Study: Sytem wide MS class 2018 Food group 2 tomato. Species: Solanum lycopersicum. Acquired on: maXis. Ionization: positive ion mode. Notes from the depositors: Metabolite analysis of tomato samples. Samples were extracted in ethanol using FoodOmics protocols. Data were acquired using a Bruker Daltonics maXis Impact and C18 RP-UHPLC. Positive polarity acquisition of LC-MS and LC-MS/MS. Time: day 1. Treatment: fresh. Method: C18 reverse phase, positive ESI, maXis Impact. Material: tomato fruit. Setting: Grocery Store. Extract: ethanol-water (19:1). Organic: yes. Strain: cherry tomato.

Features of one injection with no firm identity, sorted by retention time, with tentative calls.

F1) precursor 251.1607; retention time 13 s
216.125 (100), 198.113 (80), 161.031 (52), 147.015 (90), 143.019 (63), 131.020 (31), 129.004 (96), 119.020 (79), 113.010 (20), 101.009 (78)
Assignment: Ion formula C10H23N2O5+; adduct and structure open. A better scan would help confirm this. Much of the strong signal is not assigned to this ion.

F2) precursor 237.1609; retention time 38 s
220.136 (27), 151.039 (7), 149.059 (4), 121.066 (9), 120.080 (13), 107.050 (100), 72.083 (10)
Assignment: Likely N-(4-aminobutyl)-3-(4-hydroxyphenyl)propanimidic acid, NCCCCNC(=O)CCc1ccc(O)cc1 (C13H20N2O2, [M+H]+). Estimated probability 0.74.
Ranked candidates for C13H20N2O2 [M+H]+: N-(4-aminobutyl)-3-(4-hydroxyphenyl)propanimidic acid, NCCCCNC(=O)CCc1ccc(O)cc1, p=74% | none of these, p=26%
Peak assignments: 107.050 = C7H7O+ hydroxybenzyl | 120.080 = C8H10N+ (loss of C5H11NO2) | 121.066 = C8H9O+ (*CCc1ccc(O)cc1) | 220.136 = C13H18NO2+ (loss of NH3)

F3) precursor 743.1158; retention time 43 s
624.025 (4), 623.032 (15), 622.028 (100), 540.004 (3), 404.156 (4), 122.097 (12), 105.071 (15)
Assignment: Small ions: 122.097 C8H12N+, 105.071 C8H9+.

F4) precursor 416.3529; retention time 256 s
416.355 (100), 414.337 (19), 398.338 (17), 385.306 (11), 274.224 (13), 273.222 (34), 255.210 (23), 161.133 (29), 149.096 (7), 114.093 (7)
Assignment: Likely Tomatidine, CC1CCC2(NC1)OC1CC3C4CCC5CC(O)CCC5(C)C4CCC3(C)C1C2C (C27H45NO2, [M+H]+).

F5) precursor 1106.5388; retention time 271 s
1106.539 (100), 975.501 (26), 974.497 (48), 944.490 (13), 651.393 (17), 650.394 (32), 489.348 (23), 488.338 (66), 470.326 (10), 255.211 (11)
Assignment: Best ion formula, uncertain: C52H84NO24+. Class: Steroids and steroid derivatives. Estimated probability 0.78.
Peak assignments: 255.211 = C19H27+ | 470.326 = C26H46O7+• | 488.338 = C29H46NO5+ | 489.348 = C29H47NO5+• | 650.394 = C35H56NO10+ | 651.393 = C39H55O8+ | 944.490 = C46H74NO19+ (loss of C6H10O5) | 974.497 = C47H76NO20+ (loss of C5H8O4) | 1106.539 = precursor

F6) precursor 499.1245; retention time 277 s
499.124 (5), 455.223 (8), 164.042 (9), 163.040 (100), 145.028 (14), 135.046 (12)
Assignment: Tentatively Isochlorogenic acid A, O=C(C=Cc1ccc(O)c(O)c1)OC1CC(O)(C(=O)O)CC(OC(=O)C=Cc2ccc(O)c(O)c2)C1O or a related isomer (C25H24O12, [M+H-H2O]+). Another ion of the same compound would help confirm this. Estimated probability 0.53.
Peak assignments: 163.040 = C9H7O3+ | 499.124 = precursor

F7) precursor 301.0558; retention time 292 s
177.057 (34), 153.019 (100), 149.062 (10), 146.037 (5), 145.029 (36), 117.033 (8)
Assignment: Formula candidates: C10H13ClF3N2O3+, score 0.31.

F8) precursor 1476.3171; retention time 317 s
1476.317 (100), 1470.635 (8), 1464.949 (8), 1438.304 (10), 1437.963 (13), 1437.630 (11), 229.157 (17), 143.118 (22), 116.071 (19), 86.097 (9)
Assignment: Small ions: 116.071 C5H10NO2+, 86.097 C5H12N+.

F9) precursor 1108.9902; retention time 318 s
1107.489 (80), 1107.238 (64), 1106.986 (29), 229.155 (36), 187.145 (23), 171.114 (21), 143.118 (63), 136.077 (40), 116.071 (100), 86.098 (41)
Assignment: Small ions: 136.077 C8H10NO+, 116.071 C5H10NO2+, 86.098 C5H12N+.

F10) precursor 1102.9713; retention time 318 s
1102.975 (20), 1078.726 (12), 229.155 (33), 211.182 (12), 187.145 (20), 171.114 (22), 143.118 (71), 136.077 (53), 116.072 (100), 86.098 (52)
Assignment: Small ions: 136.077 C8H10NO+, 116.072 C5H10NO2+, 86.098 C5H12N+.

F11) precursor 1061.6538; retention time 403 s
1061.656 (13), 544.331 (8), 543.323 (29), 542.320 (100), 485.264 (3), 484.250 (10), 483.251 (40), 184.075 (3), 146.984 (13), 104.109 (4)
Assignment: Best ion formula, uncertain: C52H100N2NaO14P2+. Much of the strong signal is not assigned to this ion.
